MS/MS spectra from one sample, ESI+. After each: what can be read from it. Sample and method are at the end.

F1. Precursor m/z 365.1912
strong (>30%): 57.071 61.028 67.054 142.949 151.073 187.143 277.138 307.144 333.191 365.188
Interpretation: By mass alone: 67.054 C5H7+.

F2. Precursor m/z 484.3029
strong (>30%): 184.072 [C5H15NO4P+]
medium (5-30%): 80.023 123.079 162.113 [C7H16NO3+] 187.111 [C13H15O+] 288.081 296.153 354.158 411.136 466.299
Interpretation: Tentative composition C22H47NO8P+.

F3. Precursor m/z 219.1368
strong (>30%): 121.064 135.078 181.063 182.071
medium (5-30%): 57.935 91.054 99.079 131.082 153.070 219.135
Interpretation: By mass alone: 91.054 C7H7+.

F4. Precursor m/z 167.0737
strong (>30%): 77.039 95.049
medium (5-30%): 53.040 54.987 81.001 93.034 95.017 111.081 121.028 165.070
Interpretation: Not annotated.

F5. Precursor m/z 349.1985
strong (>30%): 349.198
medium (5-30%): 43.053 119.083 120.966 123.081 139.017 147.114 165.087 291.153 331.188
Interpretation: Tentative composition C18H30NaO5+.

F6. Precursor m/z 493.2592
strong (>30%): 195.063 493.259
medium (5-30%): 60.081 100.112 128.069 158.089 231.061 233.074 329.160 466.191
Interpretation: By mass alone: 100.112 C6H14N+.

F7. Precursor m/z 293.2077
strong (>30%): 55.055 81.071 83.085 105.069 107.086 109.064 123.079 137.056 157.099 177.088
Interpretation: Not annotated.

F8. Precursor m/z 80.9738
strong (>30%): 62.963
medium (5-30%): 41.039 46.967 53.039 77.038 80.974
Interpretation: Neutral losses: H2O to 62.963.

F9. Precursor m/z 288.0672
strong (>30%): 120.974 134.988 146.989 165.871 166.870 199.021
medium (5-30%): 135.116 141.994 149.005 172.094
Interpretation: No annotation.

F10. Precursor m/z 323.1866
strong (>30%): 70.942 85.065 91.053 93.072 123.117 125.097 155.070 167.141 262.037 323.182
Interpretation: By mass alone: 155.070 C8H11O3+, 123.117 C9H15+, 85.065 C5H9O+.

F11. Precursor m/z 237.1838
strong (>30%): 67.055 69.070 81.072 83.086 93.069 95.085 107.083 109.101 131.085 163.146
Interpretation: By mass alone: 109.101 C8H13+, 95.085 C7H11+, 93.069 C7H9+, 83.086 C6H11+.

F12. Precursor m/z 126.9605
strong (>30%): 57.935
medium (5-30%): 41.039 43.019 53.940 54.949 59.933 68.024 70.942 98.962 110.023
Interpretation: Likely inorganic or metal-containing ion.

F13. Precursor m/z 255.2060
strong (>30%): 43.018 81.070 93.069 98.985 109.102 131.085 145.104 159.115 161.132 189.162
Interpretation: By mass alone: 93.069 C7H9+, 81.070 C6H9+, 43.018 C2H3O+.

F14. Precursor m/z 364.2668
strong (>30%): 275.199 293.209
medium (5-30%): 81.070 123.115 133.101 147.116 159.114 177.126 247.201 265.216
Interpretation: By mass alone: 133.101 C10H13+, 81.070 C6H9+.

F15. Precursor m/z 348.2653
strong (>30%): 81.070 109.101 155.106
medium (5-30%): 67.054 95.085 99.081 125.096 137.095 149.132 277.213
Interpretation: By mass alone: 155.106 C9H15O2+, 149.132 C11H17+, 125.096 C8H13O+, 109.101 C8H13+, 99.081 C6H11O+, 67.054 C5H7+.

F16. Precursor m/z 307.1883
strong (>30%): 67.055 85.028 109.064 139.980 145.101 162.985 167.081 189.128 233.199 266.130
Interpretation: By mass alone: 145.101 C11H13+, 109.064 C7H9O+, 85.028 C4H5O2+, 67.055 C5H7+.

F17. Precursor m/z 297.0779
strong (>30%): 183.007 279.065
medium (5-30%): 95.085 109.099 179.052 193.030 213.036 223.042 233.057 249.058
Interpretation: By mass alone: 95.085 C7H11+.

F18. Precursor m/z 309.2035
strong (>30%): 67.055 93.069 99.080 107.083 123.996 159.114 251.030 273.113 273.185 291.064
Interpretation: By mass alone: 99.080 C6H11O+.

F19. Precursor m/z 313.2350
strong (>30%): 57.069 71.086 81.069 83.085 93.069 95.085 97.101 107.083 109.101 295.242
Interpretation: By mass alone: 109.101 C8H13+, 97.101 C7H13+, 81.069 C6H9+.

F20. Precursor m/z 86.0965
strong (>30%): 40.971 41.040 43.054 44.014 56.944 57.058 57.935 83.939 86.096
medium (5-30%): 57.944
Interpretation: Tentative composition C5H12N+. The call may need more than this one scan. Much of the strong signal is not assigned to this ion.

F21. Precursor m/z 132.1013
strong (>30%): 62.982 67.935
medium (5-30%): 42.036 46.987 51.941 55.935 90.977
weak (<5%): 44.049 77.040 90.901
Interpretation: Tentative composition C6H14NO2+. The call may need more than this one scan. Much of the strong signal is not assigned to this ion.

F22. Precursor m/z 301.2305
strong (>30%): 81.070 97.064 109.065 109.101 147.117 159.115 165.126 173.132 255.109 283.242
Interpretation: By mass alone: 109.101 C8H13+, 81.070 C6H9+.

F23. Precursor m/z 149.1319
strong (>30%): 55.054 [C4H7+ loss of C7H10] 65.039 [C5H5+ loss of C6H12] 79.054 [C6H7+ loss of C5H10] 81.069 [C6H9+ loss of C5H8] 91.054 [C7H7+ loss of C4H10] 93.033 93.070 [C7H9+ loss of C4H8] 107.083
medium (5-30%): 67.055 [C5H7+ loss of C6H10] 105.066
Interpretation: Tentative composition C11H17+.

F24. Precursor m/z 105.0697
strong (>30%): 77.038 [C6H5+ loss of C2H4]
medium (5-30%): 51.023 [C4H3+ loss of C4H6] 55.934 79.053 [C6H7+ loss of C2H2]
weak (<5%): 46.988 60.986
Interpretation: Tentative composition C8H9+. The call may need more than this one scan.

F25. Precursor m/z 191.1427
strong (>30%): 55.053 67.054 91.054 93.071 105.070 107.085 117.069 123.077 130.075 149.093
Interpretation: By mass alone: 117.069 C9H9+, 105.070 C8H9+, 67.054 C5H7+.

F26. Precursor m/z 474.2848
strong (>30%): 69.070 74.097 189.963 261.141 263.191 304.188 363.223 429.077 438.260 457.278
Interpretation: Tentative composition C27H40NO6+. Much of the strong signal is not assigned to this ion.

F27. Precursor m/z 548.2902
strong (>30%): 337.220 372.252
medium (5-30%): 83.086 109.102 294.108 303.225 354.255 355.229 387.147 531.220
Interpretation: Not annotated.

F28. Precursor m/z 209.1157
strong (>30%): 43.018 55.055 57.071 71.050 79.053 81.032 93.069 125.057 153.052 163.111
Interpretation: Neutral losses: CH2O2 to 163.111, C4H8 to 153.052. By mass alone: 163.111 C11H15O+, 55.055 C4H7+, 43.018 C2H3O+.

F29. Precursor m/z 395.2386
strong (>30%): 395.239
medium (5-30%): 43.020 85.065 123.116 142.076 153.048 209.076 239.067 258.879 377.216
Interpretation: By mass alone: 85.065 C5H9O+.

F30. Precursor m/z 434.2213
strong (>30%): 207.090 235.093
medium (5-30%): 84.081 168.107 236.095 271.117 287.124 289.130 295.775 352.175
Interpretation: By mass alone: 84.081 C5H10N+.

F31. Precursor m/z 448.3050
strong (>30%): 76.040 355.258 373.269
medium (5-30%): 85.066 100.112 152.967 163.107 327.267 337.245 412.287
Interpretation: No confident match or formula.

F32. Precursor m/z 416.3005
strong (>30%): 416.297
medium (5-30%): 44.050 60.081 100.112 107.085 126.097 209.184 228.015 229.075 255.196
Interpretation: By mass alone: 107.085 C8H11+, 100.112 C6H14N+.

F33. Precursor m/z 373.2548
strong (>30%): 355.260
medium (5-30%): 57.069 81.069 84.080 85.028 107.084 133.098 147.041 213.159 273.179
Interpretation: By mass alone: 85.028 C4H5O2+, 84.080 C5H10N+, 81.069 C6H9+.

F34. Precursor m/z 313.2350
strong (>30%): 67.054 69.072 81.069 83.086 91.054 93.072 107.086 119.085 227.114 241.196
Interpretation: By mass alone: 107.086 C8H11+, 91.054 C7H7+, 67.054 C5H7+.

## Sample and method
Organism: Homo sapiens
Mass spectrometer: 6545 Q-TOF LC/MS
Data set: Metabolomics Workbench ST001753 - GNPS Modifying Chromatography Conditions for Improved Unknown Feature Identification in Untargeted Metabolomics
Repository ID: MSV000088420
